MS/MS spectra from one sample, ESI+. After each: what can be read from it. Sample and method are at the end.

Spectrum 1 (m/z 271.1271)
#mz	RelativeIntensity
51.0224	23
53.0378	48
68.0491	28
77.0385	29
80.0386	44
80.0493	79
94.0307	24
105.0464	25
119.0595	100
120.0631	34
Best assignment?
Mass differences fit C8H13NO5 to 68.0491. Fragments with one fitting formula: 80.0493 C5H6N+, 77.0385 C6H5+. Observed at 0.4 min.

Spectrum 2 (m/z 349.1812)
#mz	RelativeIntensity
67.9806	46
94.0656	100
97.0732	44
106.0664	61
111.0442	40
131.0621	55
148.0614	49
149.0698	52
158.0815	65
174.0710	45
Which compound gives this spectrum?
Fragments with one fitting formula: 94.0656 C6H8N+. Observed at 0.4 min.

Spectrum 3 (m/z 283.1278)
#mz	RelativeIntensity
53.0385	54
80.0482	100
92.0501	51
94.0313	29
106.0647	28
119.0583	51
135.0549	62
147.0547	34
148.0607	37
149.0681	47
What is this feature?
Mass differences fit C8H13NO5 to 80.0482. Fragments with one fitting formula: 53.0385 C4H5+. Formula candidates: C13H19N2O5+ (79% of fragment height). Observed at 0.5 min.

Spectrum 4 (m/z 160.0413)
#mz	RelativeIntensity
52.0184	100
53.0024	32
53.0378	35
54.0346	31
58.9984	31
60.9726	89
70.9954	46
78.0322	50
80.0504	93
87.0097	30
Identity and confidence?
Formula candidates: C6H10NO2S+ (88% of fragment height). Under C6H10NO2S+: fragments: 80.0504 C5H6N+, 78.0322 C5H4N+, 70.9954 C3H3S+, 60.9726 CHOS+, 54.0346 C3H4N+, 53.0378 C4H5+, 53.0024 C3HO+, 52.0184 C3H2N+. Observed at 0.8 min.

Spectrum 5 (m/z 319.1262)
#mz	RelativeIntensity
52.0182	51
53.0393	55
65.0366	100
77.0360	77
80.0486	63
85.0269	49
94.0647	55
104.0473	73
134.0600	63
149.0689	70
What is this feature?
Fragments with one fitting formula: 53.0393 C4H5+, 52.0182 C3H2N+. Observed at 0.8 min.

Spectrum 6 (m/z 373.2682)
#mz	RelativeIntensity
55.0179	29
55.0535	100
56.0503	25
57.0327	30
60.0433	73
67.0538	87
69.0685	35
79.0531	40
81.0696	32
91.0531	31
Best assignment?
Fragments with one fitting formula: 69.0685 C5H9+, 60.0433 C2H6NO+, 57.0327 C3H5O+, 56.0503 C3H6N+, 55.0535 C4H7+, 55.0179 C3H3O+. Formula candidates: C19H37N2O5+ (84% of fragment height). Observed at 1.3 min.

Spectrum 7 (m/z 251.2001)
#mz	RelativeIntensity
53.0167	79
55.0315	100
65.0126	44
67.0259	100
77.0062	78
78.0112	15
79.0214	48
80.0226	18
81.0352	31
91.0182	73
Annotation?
Composition C16H27O2+; not identified further. This scan alone may not settle the call. Much of the strong signal is not assigned to this ion. Observed at 1.4 min.

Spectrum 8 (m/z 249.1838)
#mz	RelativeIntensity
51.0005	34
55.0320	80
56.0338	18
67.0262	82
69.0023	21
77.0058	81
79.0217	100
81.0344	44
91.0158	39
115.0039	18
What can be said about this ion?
Fragments with one fitting formula: 81.0344 C5H5O+. Observed at 1.6 min.

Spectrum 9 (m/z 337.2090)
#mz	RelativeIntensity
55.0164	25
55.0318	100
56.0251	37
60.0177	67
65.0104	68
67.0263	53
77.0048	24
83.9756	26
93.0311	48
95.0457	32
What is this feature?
Fragments with one fitting formula: 55.0164 C3H3O+. Observed at 1.6 min.

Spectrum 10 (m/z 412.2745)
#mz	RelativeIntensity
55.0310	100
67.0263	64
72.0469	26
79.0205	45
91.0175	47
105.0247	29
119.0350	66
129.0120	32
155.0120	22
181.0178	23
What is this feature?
Not annotated. Observed at 1.7 min.

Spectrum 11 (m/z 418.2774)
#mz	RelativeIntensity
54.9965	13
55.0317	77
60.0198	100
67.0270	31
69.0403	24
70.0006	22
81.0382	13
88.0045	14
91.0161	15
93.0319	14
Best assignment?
Unassigned. Observed at 1.7 min.

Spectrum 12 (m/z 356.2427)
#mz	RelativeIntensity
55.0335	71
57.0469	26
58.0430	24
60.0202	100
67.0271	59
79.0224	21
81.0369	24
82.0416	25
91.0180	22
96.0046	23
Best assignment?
Tentative composition C19H34NO5+. Another ion of the same compound would help confirm this. Observed at 1.7 min.

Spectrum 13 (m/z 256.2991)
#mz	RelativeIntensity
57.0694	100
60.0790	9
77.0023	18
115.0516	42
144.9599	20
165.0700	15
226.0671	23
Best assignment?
Composition C17H38N+; not identified further. Much of the strong signal is not assigned to this ion. Observed at 2.5 min.

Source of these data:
Species: Antarctic bacteria
Mass spectrometer: Agilent QTOF
Study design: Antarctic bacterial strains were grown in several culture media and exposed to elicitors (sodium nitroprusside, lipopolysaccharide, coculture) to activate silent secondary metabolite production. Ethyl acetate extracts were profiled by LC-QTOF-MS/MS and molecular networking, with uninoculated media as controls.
Treatment: lipopolysaccharide (LPS)
Medium: CGA
Study: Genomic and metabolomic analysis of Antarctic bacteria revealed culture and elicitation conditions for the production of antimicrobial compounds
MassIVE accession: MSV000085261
